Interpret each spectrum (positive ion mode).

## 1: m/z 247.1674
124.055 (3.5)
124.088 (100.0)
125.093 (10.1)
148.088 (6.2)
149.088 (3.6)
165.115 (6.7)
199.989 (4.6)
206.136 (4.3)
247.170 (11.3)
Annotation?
Ion formula probably C12H19N6+. tR 6.5 min.
Assigned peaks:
- m/z 124.088 C6H10N3+
- m/z 148.088 C8H10N3+ loss of C4H9N3
- m/z 165.115 C8H13N4+ loss of C4H6N2

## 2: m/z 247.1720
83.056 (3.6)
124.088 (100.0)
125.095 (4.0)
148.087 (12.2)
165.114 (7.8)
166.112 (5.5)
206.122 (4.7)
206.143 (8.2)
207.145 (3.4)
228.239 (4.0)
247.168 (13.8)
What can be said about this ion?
Ion formula probably C16H23O2+. tR 7.0 min.

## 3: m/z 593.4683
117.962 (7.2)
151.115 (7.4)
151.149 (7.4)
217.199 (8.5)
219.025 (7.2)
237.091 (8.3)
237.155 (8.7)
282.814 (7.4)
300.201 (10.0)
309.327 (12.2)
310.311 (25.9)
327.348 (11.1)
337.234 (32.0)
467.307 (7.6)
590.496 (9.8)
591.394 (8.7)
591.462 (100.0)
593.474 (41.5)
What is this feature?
Ion formula probably C36H63O6+. The selected precursor is its M+2 isotope peak. tR 6.2 min.

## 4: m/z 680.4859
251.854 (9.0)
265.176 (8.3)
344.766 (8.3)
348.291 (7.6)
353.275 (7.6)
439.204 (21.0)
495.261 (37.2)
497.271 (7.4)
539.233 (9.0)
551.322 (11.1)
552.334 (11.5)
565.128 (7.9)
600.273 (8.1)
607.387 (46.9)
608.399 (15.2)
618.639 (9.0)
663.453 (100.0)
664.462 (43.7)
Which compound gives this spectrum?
Tentatively Tris(2,4-di-tert-butylphenyl)phosphate, CC(C)(C)c1ccc(OP(=O)(Oc2ccc(C(C)(C)C)cc2C(C)(C)C)Oc2ccc(C(C)(C)C)cc2C(C)(C)C)c(C(C)(C)C)c1 (C42H63O4P, [M+NH4]+). A better scan would help confirm this. tR 6.2 min.
Chance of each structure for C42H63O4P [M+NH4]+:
- Tris(2,4-di-tert-butylphenyl)phosphate, CC(C)(C)c1ccc(OP(=O)(Oc2ccc(C(C)(C)C)cc2C(C)(C)C)Oc2ccc(C(C)(C)C)cc2C(C)(C)C)c(C(C)(C)C)c1, p=51%
- not listed, p=49%
Assigned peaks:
- m/z 439.204 C26H32O4P+
- m/z 495.261 C30H40O4P+
- m/z 551.322 C34H48O4P+
- m/z 607.387 C38H56O4P+ loss of C4H11N
- m/z 663.453 C42H64O4P+ loss of NH3

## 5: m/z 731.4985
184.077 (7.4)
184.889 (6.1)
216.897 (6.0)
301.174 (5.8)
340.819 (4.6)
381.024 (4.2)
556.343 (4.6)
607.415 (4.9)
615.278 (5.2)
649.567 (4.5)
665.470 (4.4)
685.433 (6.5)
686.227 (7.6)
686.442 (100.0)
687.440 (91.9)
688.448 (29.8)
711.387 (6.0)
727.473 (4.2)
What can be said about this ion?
Ion formula probably C41H73NaO7P+. This ion alone may not settle the call. tR 6.3 min.

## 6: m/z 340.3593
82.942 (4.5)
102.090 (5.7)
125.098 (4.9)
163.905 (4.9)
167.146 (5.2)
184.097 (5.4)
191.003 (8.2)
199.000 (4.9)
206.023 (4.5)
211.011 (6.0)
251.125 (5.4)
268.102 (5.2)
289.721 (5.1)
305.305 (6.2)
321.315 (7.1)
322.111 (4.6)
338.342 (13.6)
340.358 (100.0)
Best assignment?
Ion formula probably C22H46NO+. A better scan would help confirm this. tR 6.3 min.

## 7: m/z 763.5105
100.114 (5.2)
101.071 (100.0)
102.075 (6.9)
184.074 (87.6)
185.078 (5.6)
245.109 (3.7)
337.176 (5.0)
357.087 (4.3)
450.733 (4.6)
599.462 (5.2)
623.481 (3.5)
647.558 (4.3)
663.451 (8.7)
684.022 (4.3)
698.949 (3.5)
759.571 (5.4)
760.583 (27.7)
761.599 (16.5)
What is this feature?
Small ions: 101.071 C4H9N2O+, 100.114 C6H14N+. No confident formula. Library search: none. tR 6.2 min.

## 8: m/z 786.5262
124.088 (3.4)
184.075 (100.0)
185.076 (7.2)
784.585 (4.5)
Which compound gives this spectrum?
Ion formula probably C42H77NO10P+. tR 6.2 min.

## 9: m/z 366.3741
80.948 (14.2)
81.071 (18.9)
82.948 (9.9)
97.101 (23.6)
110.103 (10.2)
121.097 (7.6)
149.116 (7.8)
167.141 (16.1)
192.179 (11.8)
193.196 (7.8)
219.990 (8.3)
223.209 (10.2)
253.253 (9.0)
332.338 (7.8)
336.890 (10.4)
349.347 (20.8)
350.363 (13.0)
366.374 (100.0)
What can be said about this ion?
Ion formula probably C24H48NO+. tR 6.4 min.

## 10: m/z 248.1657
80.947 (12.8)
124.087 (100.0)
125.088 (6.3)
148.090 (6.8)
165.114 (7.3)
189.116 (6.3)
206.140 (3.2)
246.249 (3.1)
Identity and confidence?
Formula candidates: C15H22NO2+ 0.67. Top candidate: [M+H]+ of C15H21NO2. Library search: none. tR 6.8 min.

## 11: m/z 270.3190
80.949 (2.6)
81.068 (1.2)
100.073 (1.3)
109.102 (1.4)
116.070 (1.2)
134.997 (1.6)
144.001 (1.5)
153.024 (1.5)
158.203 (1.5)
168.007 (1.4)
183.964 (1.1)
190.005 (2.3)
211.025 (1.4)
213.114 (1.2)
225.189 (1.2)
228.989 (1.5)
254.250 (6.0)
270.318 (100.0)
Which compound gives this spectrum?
Ion formula probably C18H40N+. A better scan would help confirm this. tR 6.5 min.

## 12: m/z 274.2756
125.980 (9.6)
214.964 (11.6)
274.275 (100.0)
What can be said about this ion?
Ion formula probably C16H36NO2+. A better scan would help confirm this. tR 6.7 min.

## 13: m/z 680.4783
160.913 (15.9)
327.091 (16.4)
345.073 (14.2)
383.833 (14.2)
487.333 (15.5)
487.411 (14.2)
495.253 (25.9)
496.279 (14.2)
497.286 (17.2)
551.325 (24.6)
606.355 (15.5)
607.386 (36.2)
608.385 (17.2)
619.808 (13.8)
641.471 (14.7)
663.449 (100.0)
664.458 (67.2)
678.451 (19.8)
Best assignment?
Tentatively Tris(2,4-di-tert-butylphenyl)phosphate, CC(C)(C)c1ccc(OP(=O)(Oc2ccc(C(C)(C)C)cc2C(C)(C)C)Oc2ccc(C(C)(C)C)cc2C(C)(C)C)c(C(C)(C)C)c1 (C42H63O4P, [M+NH4]+). A better scan would help confirm this. tR 6.2 min.
Chance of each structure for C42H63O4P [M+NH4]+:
- Tris(2,4-di-tert-butylphenyl)phosphate, CC(C)(C)c1ccc(OP(=O)(Oc2ccc(C(C)(C)C)cc2C(C)(C)C)Oc2ccc(C(C)(C)C)cc2C(C)(C)C)c(C(C)(C)C)c1, p=55%
- not listed, p=45%
Assigned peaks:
- m/z 487.333 C30H48O3P+
- m/z 497.286 C30H42O4P+
- m/z 551.325 C34H48O4P+
- m/z 607.386 C38H56O4P+ loss of C4H11N
- m/z 608.385 C37H55NO4P+ loss of C5H12
- m/z 641.471 C40H66O4P+ loss of C2HN
- m/z 663.449 C42H64O4P+ loss of NH3

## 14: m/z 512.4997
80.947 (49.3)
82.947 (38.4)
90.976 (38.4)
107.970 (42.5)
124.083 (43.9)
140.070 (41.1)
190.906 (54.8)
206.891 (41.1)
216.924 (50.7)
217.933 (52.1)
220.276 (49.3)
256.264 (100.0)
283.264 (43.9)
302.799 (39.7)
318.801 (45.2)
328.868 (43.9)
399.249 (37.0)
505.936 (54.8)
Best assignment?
Ion formula probably C32H66NO3+. A better scan would help confirm this. tR 6.8 min.

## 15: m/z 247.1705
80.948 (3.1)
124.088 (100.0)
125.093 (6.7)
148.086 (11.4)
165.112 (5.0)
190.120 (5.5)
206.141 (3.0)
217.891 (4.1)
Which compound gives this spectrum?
Ion formula probably C16H23O2+. tR 6.6 min.

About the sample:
Species: Homo sapiens
Mass spectrometer: maXis
Preparation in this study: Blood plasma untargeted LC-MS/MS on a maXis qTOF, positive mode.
Time: 030 min after dosing
Treatment: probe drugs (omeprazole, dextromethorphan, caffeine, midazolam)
Clinical group: after antibiotics
Method: LC-MS/MS positive mode maXis
Material: blood plasma
Project: INN - Drug Metabolism Blood
